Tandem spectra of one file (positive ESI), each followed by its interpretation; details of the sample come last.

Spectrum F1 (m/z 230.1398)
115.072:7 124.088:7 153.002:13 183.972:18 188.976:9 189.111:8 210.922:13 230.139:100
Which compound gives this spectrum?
Ion formula probably C12H16N5+. Another ion of the same compound would help confirm this. RT 10.0 min.

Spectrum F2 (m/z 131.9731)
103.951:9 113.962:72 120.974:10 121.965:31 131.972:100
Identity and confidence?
Reads as inorganic or metal-containing ion. RT 10.0 min.

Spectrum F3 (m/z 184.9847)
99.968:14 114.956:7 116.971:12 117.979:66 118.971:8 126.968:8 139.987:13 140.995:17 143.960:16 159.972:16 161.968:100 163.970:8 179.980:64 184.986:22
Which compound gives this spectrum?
Reads as inorganic or metal-containing ion. RT 10.0 min.

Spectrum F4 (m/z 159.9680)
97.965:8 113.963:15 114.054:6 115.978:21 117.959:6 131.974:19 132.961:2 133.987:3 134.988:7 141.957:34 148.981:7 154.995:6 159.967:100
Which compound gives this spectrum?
Reads as inorganic or metal-containing ion. RT 10.0 min.

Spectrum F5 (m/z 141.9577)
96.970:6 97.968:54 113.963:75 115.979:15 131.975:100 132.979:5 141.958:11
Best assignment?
Reads as inorganic or metal-containing ion. RT 10.0 min.

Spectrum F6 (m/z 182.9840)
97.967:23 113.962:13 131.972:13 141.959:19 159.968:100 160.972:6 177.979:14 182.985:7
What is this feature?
Reads as inorganic or metal-containing ion. RT 10.0 min.

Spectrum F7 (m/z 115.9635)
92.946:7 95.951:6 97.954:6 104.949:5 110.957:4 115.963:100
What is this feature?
Reads as inorganic or metal-containing ion. RT 10.0 min.

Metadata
Organism or sample type: Homo sapiens
Mass spectrometer: maXis
Preparation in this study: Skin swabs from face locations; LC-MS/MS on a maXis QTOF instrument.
Sample: material: facial skin swab; treatment: Colgate facial cleanser; time: day 14, 24 hours after use
Dataset: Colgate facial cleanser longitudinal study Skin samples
